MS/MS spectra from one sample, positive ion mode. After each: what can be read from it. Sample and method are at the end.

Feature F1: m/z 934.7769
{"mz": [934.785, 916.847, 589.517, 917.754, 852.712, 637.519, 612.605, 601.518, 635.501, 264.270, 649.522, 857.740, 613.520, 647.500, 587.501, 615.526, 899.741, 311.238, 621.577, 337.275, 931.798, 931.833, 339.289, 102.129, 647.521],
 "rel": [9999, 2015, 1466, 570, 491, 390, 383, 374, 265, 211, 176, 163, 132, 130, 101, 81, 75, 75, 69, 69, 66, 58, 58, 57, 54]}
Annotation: Composition C60H104NO6+; not identified further. Likely class: Glycerolipids. Estimated probability 0.99. Retention 10.2 min.
Peak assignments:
  264.270 = C18H34N+
  587.501 = C38H67O4+
  589.517 = C38H69O4+
  601.518 = C39H69O4+
  613.520 = C40H69O4+
  635.501 = C42H67O4+
  637.519 = C42H69O4+
  647.500 = C43H67O4+
  649.522 = C43H69O4+
  852.712 = C54H94NO6+ (loss of C6H10)
  857.740 = C58H97O4+ (loss of C2H7NO2)
  934.785 = C60H104NO6+ (precursor)

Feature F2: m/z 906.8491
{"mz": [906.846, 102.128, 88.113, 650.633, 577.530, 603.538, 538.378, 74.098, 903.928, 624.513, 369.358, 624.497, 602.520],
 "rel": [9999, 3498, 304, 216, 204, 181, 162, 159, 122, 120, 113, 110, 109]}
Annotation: Best ion formula, uncertain: C57H112NO6+. This scan alone may not settle the call. Estimated probability 0.83. Retention 10.4 min.

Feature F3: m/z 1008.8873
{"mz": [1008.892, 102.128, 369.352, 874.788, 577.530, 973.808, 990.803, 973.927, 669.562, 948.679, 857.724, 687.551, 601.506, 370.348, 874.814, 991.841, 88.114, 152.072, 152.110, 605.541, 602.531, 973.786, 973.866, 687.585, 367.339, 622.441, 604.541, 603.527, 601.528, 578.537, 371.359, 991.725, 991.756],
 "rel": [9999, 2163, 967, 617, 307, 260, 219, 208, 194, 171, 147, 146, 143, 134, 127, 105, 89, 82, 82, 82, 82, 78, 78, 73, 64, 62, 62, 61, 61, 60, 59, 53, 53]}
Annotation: Best ion formula, uncertain: C65H116NO6+. What was isolated is the M+2 isotope of that ion. Estimated probability 0.79. Retention 10.5 min.

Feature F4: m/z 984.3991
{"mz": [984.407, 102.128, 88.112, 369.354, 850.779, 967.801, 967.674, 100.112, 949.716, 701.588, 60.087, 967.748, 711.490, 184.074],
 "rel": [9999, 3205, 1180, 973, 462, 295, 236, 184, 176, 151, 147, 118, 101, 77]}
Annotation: Low-mass fragments fit 102.128 C6H16N+, 100.112 C6H14N+, 88.112 C5H14N+. Retention 10.5 min.

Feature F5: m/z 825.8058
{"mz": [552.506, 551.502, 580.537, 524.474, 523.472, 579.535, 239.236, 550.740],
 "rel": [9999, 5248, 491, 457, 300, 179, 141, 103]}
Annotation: Best ion formula, uncertain: C52H106NO5+. What was isolated is the M+1 isotope of that ion. Retention 10.6 min.

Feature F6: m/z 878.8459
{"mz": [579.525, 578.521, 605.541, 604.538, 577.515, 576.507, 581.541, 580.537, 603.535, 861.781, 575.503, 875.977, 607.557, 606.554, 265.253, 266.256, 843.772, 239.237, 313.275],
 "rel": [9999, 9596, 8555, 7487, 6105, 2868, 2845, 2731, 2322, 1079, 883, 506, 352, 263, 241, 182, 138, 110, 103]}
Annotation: Best ion formula, uncertain: C56H112NO5+. This scan alone may not settle the call. Retention 10.7 min.

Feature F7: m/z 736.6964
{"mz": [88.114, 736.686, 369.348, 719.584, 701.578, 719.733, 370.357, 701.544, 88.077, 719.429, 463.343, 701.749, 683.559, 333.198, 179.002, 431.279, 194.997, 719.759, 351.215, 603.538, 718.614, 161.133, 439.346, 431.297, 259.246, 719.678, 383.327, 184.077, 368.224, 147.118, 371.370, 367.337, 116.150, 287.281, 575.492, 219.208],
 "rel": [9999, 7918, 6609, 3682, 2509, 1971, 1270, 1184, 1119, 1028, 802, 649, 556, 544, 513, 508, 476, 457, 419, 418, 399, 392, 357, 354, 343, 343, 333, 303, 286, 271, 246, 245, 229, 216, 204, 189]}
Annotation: Best ion formula, uncertain: C50H90NO2+. This scan alone may not settle the call. Retention 10.8 min.

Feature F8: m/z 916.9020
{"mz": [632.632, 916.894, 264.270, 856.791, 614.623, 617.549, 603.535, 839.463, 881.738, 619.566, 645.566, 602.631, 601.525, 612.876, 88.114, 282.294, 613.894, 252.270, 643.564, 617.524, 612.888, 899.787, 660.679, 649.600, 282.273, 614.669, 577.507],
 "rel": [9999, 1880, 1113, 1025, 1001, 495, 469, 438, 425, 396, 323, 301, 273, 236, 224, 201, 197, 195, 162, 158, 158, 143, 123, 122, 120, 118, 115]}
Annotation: Tentatively CCCCCCCCCCCCCC=CC(O)C(COC(=O)CCCCCCCCCCCCCCCCCCCCCCC)NC(=O)CCCCCCCCCCCCCCCCC or a related isomer (C60H117NO4, [M+H]+). Estimated probability 0.50. Retention 11.0 min.
Peak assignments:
  264.270 = C18H34N+
  614.623 = C42H80NO+
  632.632 = C42H82NO2+
Chance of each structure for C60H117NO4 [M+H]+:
  CCCCCCCCCCCCCC=CC(O)C(COC(=O)CCCCCCCCCCCCCCCCCCCCCCC)NC(=O)CCCCCCCCCCCCCCCCC: 0.23
  CCCCCCCCCCCCCC=CC(O)C(COC(=O)CCCCCCCCCCCCCCCCCCCCCCCCC)NC(=O)CCCCCCCCCCCCCCC: 0.18
  something else: 0.59

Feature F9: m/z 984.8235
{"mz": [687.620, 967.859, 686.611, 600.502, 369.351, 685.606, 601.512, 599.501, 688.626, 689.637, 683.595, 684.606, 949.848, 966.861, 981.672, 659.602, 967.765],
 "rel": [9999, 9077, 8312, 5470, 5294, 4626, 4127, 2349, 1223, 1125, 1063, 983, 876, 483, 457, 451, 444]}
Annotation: Best ion formula, uncertain: C59H111NNaO8+. Another ion of the same compound would help confirm this. Estimated probability 0.71. Retention 11.0 min.
Peak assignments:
  600.502 = C38H66NO4+
  659.602 = C43H79O4+
  685.606 = C44H79NO4+•
  687.620 = C44H81NO4+•
  689.637 = C44H83NO4+•

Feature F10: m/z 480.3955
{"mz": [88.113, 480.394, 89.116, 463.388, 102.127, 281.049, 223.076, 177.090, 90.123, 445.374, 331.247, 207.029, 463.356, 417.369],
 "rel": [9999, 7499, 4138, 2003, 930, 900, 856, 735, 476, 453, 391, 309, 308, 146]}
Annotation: Low-mass fragments fit 102.127 C6H16N+, 88.113 C5H14N+. Retention 11.2 min.

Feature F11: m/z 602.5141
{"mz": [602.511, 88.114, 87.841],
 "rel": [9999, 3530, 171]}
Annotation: Best ion formula, uncertain: C38H68NO4+. This scan alone may not settle the call. Retention 11.2 min.

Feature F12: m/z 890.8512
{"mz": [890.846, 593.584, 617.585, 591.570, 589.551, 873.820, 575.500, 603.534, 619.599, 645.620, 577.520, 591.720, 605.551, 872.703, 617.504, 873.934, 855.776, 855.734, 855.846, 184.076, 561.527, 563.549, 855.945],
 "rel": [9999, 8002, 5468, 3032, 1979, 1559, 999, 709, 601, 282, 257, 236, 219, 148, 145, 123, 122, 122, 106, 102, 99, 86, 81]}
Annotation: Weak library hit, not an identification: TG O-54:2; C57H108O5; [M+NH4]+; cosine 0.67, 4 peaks. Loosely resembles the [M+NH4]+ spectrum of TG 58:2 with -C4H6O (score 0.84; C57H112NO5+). Retention 11.3 min.

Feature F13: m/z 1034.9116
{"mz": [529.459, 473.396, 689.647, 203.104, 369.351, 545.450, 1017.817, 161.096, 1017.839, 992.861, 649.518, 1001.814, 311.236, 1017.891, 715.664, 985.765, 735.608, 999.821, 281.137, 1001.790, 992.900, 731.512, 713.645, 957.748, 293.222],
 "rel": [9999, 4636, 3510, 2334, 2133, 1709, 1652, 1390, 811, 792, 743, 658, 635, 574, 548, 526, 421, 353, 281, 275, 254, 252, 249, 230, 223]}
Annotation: Best ion formula, uncertain: C67H120NO6+. Retention 11.3 min.

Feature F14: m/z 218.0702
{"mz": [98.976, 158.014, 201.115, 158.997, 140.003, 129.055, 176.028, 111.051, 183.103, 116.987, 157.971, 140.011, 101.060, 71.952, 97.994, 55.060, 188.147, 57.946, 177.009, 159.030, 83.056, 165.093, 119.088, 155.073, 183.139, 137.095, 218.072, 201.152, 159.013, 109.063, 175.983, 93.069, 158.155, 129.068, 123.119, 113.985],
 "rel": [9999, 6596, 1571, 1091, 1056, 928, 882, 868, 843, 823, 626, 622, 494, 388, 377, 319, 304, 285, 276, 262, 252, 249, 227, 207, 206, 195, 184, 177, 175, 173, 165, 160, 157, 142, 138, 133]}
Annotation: Probably not a sample metabolite as such: calcium adduct ion, CaC7H16NO4+. Estimated probability 0.62. Retention 11.7 min.

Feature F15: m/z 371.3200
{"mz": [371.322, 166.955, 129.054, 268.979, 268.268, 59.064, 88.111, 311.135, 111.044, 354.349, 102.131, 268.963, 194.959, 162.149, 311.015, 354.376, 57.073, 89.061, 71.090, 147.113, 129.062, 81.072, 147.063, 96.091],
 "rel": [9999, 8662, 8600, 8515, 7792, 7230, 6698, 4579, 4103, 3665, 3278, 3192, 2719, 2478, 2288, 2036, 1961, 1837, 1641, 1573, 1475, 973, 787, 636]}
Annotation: Low-mass fragments fit 162.149 C8H20NO2+, 89.061 C4H9O2+, 88.111 C5H14N+. Commonly read as 89.061 (polyethylene glycol unit), though other structures fit. Retention 11.7 min.

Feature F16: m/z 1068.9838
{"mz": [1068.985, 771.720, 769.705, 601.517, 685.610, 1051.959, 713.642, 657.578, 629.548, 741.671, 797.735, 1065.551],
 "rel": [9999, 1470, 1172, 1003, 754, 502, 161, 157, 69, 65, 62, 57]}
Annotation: C69H130NO6+; most likely C69H126O6 as [M+NH4]+. No structure assigned. Likely class: Glycerolipids. This scan alone may not settle the call. Estimated probability 0.90. Retention 12.0 min.
Peak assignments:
  601.517 = C39H69O4+
  629.548 = C41H73O4+
  685.610 = C45H81O4+
  713.642 = C47H85O4+
  741.671 = C49H89O4+
  769.705 = C51H93O4+
  771.720 = C51H95O4+
  797.735 = C53H97O4+
  1051.959 = C69H127O6+ (loss of NH3)
  1068.985 = C69H130NO6+ (precursor)

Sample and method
Organism or sample type: Rattus norvegicus
Study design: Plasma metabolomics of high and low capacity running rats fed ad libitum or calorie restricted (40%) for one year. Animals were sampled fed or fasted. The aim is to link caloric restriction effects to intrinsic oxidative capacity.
Material: plasma
Feeding state: Fed
Genotype: low capacity runner
Treatment: ad libitum feeding
Time: 52 weeks of diet
Method: reversed phase LC-QTOF
Data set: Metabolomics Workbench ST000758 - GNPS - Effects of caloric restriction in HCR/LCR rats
